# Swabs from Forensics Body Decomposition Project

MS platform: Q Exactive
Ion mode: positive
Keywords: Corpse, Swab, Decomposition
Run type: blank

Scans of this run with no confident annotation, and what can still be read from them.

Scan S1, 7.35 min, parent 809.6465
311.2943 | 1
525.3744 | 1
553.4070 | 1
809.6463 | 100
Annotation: [M+Na]+ of C46H90O9; a weak lead is CCCCCCCCCCCCCCCCCC(=O)OCCOCCOCCOCCOCCOCCOC(=O)CCCCCCCCCCCCCCC or something close to it. Another ion of the same compound would help confirm this.
Peaks:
809.6463: precursor
553.4070: C30H58NaO7+
525.3744: C28H54NaO7+
311.2943: C20H39O2+

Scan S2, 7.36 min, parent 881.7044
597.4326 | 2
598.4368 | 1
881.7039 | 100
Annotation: Ion formula probably C50H98NaO10+. A better scan would help confirm this.
Structure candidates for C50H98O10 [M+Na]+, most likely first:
CCCCCCCCCCCCCCCCCC(=O)OCCOCCOCCOCCOCCOCCOCCOC(=O)CCCCCCCCCCCCCCCCC, p=24%
other, p=76%
Peaks:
881.7039: precursor
597.4326: C32H62NaO8+

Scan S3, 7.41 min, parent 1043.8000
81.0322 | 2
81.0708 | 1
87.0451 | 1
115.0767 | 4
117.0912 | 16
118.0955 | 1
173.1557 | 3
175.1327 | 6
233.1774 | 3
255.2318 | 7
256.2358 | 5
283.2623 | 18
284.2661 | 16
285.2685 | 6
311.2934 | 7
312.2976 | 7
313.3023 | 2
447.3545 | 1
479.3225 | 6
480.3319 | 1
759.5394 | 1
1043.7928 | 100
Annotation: Small ions: 115.0767 C6H11O2+, 87.0451 C4H7O2+, 81.0708 C6H9+.

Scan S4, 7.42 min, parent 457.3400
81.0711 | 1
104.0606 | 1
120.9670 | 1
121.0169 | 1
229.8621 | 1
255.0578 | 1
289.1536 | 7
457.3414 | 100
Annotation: Ion formula probably C24H51NaO4P+. A better scan would help confirm this.
Structure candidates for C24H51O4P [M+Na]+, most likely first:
didodecyl hydrogen phosphate, CCCCCCCCCCCCOP(=O)(O)OCCCCCCCCCCCC, p=12%
Tris(2-ethylhexyl)phosphate, CCCCC(CC)COP(=O)(OCC(CC)CCCC)OCC(CC)CCCC, p=3%
other, p=85%
Peaks:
457.3414: precursor
289.1536: C12H27NaO4P+
81.0711: C6H9+

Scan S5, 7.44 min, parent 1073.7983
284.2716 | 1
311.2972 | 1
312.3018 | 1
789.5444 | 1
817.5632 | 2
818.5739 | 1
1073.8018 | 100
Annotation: [M+Na]+ of C58H114O15; a weak lead is CCCCCCCCCCCCCCCCCC(=O)OCCOCCOCCOCCOCCOCCOCCOCCOCCOCCOCCOCCOC(=O)CCCCCCCCCCCCCCC or something close to it.
Structure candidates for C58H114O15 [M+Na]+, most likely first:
CCCCCCCCCCCCCCCCCC(=O)OCCOCCOCCOCCOCCOCCOCCOCCOCCOCCOCCOCCOC(=O)CCCCCCCCCCCCCCC, p=62%
other, p=38%
Peaks:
1073.8018: precursor
817.5632: C42H82NaO13+
311.2972: C20H39O2+

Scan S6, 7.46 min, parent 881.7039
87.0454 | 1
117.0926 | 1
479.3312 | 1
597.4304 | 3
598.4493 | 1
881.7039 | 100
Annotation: Ion formula probably C50H98NaO10+. A better scan would help confirm this.

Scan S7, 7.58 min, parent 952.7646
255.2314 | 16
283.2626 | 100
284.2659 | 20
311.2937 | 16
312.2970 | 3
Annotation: C52H106NO13+; most likely C52H102O13 as [M+NH4]+. No structure assigned. Class: Glycerolipids.
Structure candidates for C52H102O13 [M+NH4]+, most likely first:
CCCCCCCCCCCCCCCC(=O)OCCOCCOCCOCCOCCOCCOCCOCCOCCOCCOC(=O)CCCCCCCCCCCCCCC, p=45%
CCCCCCCCCCCCCCCCCC(=O)OCCOCCOCCOCCOCCOCCOCCOCCOCCOCCOC(=O)CCCCCCCCCCCCC (in silico), p=6%
other, p=49%
Peaks:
311.2937: C20H39O2+
283.2626: C18H35O2+
255.2314: C16H31O2+

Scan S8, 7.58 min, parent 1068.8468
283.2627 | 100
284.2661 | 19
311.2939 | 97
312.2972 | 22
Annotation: [M+NH4]+ of C58H114O15; probably CCCCCCCCCCCCCCCCCC(=O)OCCOCCOCCOCCOCCOCCOCCOCCOCCOCCOCCOCCOC(=O)CCCCCCCCCCCCCCC or a near isomer.
Structure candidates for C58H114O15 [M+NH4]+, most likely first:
CCCCCCCCCCCCCCCCCC(=O)OCCOCCOCCOCCOCCOCCOCCOCCOCCOCCOCCOCCOC(=O)CCCCCCCCCCCCCCC, p=74%
other, p=26%
Peaks:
311.2939: C20H39O2+
283.2627: C18H35O2+

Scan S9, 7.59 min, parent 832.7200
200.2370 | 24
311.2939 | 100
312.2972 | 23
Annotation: Ion formula probably C48H98NO9+.
Peaks:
311.2939: C20H39O2+
200.2370: C13H30N+

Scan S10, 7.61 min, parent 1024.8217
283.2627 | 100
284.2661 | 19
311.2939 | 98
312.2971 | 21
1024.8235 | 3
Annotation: Ion formula probably C56H114NO14+.
Structure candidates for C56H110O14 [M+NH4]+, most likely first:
CCCCCCCCCCCCCCCCCC(=O)OCCOCCOCCOCCOCCOCCOCCOCCOCCOCCOCCOC(=O)CCCCCCCCCCCCCCC, p=53%
other, p=47%
Peaks:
1024.8235: precursor
311.2939: C20H39O2+
283.2627: C18H35O2+

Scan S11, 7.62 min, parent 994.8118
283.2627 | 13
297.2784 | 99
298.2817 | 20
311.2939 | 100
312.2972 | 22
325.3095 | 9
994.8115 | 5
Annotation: Ion formula probably C55H112NO13+.
Structure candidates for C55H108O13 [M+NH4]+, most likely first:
CCCCCCCCCCCCCCCCCC(=O)OCCOCCOCCOCCOCCOCCOCCOCCOCCOCCOC(=O)CCCCCCCCCCCCCCCC (in silico), p=22%
other, p=78%
Peaks:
994.8115: precursor
325.3095: C21H41O2+
311.2939: C20H39O2+
297.2784: C19H37O2+
283.2627: C18H35O2+

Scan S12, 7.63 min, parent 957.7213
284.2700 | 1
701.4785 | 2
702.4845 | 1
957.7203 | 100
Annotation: C52H102NaO13+; most likely C52H102O13 as [M+Na]+. No structure assigned. Another ion of the same compound would help confirm this.
Peaks:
957.7203: precursor
701.4785: C36H70NaO11+

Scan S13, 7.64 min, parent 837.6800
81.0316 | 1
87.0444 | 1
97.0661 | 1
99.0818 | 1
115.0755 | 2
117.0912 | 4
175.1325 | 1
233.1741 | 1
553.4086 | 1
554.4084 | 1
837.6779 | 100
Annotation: Small ions: 99.0818 C6H11O+, 97.0661 C6H9O+, 87.0444 C4H7O2+.

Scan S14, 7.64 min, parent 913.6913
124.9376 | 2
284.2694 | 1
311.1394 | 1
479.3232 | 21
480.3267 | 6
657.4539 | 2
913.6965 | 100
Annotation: C50H98NaO12+; most likely C50H98O12 as [M+Na]+. No structure assigned. Another ion of the same compound would help confirm this.
Peaks:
913.6965: precursor
657.4539: C34H66NaO10+
479.3232: C24H47O9+

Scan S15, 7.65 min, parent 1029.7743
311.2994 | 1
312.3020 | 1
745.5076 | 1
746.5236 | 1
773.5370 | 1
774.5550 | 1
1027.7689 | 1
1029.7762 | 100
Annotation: [M+Na]+ of C56H110O14; a weak lead is CCCCCCCCCCCCCCCCCC(=O)OCCOCCOCCOCCOCCOCCOCCOCCOCCOCCOCCOC(=O)CCCCCCCCCCCCCCC or something close to it.
Structure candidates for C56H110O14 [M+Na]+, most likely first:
CCCCCCCCCCCCCCCCCC(=O)OCCOCCOCCOCCOCCOCCOCCOCCOCCOCCOCCOC(=O)CCCCCCCCCCCCCCC, p=63%
other, p=37%
Peaks:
773.5370: C40H78NaO12+
745.5076: C38H74NaO12+

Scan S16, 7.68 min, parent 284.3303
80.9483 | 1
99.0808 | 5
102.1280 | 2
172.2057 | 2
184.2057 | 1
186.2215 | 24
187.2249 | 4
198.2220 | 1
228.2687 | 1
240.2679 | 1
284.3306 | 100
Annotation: Ion formula probably C19H42N+.
Peaks:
284.3306: precursor
198.2220: C13H28N+ (C6H14 lost)
186.2215: C12H28N+ (C7H14 lost)
172.2057: C11H26N+
102.1280: C6H16N+

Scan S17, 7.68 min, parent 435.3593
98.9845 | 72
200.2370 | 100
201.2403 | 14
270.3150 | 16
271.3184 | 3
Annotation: Ion formula probably C24H52O4P+. Much of the strong signal is not assigned to this ion.

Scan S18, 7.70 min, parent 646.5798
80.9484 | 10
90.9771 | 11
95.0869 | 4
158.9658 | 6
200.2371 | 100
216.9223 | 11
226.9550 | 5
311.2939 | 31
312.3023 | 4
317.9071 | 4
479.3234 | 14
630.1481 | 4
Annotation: Candidate ion formulas, none certain: C41H76NO4+, score 0.16.

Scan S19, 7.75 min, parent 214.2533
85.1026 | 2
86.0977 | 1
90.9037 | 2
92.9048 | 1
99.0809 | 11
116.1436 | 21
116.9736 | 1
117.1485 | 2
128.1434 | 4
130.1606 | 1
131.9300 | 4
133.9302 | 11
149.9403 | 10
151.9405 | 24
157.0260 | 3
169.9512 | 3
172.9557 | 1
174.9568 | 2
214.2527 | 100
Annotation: Ion formula probably C14H32N+.

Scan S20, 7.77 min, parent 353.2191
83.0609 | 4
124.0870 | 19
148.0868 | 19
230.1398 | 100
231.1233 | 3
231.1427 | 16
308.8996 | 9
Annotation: Probably not a sample metabolite as such: magnesium adduct ion, MgC13H35N3O4S+.

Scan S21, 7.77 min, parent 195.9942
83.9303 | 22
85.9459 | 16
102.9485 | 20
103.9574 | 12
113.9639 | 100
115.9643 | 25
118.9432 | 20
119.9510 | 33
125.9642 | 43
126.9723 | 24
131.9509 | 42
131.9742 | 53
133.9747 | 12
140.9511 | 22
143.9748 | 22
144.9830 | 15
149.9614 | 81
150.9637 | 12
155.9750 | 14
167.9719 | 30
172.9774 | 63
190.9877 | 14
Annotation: Reads as inorganic or metal-containing ion.

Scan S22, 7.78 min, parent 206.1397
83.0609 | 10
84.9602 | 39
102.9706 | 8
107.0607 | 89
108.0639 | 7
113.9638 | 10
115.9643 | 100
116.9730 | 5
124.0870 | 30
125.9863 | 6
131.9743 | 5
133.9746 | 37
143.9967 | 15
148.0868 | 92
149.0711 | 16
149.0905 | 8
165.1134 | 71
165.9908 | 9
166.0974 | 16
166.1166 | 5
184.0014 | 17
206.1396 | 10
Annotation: Ion formula probably C10H16N5+. A better scan would help confirm this.
Peaks:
206.1396: precursor
165.1134: C8H13N4+ (C2H3N lost)
148.0868: C8H10N3+ (C2H6N2 lost)
124.0870: C6H10N3+ (C4H6N2 lost)
107.0607: C6H7N2+ (C4H9N3 lost)
83.0609: C4H7N2+
